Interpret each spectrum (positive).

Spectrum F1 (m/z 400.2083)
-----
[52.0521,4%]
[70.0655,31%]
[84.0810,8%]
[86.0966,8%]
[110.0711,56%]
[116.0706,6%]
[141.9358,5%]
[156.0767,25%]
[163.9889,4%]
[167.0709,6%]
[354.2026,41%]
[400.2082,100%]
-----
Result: Formula candidates: C18H30N3O7+ 0.65. Top candidate: [M+H]+ of C18H29N3O7. Assuming C18H30N3O7+: fragment formulas: 354.2026 C17H28N3O5+, 167.0709 C9H11O3+, 156.0767 C6H10N3O2+, 116.0706 C5H10NO2+, 110.0711 C5H8N3+, 86.0966 C5H12N+, 84.0810 C5H10N+, 70.0655 C4H8N+. Precursor loses CH2O2 to 354.2026. Eluted at 1.9 min.

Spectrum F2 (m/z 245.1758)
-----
[56.0276,6%]
[69.0439,6%] "C3H5N2+"
[70.0655,26%] "C4H8N+"
[83.0604,12%] "C4H7N2+"
[84.0810,33%] "C5H10N+"
[86.0965,71%] "C5H12N+"
[91.0543,28%] "C7H7+"
[130.0655,8%] "C9H8N+"
[132.1024,6%]
[137.9322,6%]
[157.0751,6%] "C10H9N2+ (C4H12N2 lost)"
[168.0289,6%]
[175.0866,32%]
[203.0818,32%]
[208.1890,7%]
[245.1758,100%] "precursor"
-----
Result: Best ion formula, uncertain: C14H21N4+. A better scan would help confirm this. Eluted at 1.9 min.

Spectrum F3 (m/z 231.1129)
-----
[70.0655,9%] "C4H8N+"
[72.0446,15%] "C3H6NO+"
[72.0810,15%] "C4H10N+"
[84.0809,3%]
[84.9594,2%]
[86.0965,13%]
[102.0548,4%]
[118.0499,42%]
[130.0651,28%] "C9H8N+ indolylmethyl (quinolinium)"
[144.0805,10%] "C10H10N+ (C3H5NO2 lost)"
[146.0602,26%] "C9H8NO+ (C4H7NO lost)"
[154.0640,2%]
[158.0965,100%] "C11H12N+ (C2H3NO2 lost)"
[159.1004,3%]
[168.0802,16%] "C12H10N+ (CH5NO2 lost)"
[170.0965,3%]
[170.1104,2%]
[187.1217,3%]
[188.0703,38%] "C11H10NO2+ (C2H5N lost)"
[214.0866,16%] "C13H12NO2+ (NH3 lost)"
[231.1134,9%] "precursor"
-----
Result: Likely Tetrahydroharman-3-carboxylic acid, CC1NC(C(=O)O)Cc2c1[nH]c1ccccc21 (C13H14N2O2, [M+H]+). Likely class: Harmala alkaloids. Eluted at 1.9 min.
Ranked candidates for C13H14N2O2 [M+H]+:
Tetrahydroharman-3-carboxylic acid, CC1NC(C(=O)O)Cc2c1[nH]c1ccccc21: 85%
none of these: 15%

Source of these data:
Source: Mus musculus
Mass spectrometer: Q Exactive
Study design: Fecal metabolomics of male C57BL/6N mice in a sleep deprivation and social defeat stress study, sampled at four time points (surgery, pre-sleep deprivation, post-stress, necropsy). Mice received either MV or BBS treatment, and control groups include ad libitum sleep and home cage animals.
Run details: material: stool; sleep: ad libitum; time: necropsy; treatment: BBS (control); extract: methanol-water (1:1); latitude and longitude as deposited: 42.06 N, 87.67 W; method: C18 reverse phase, positive mode, Q Exactive; strain: C57BL/6N
Data set: ONR Primary - Stool
Tags: sleep, GNPS, ONR, Stool, Metabolomics
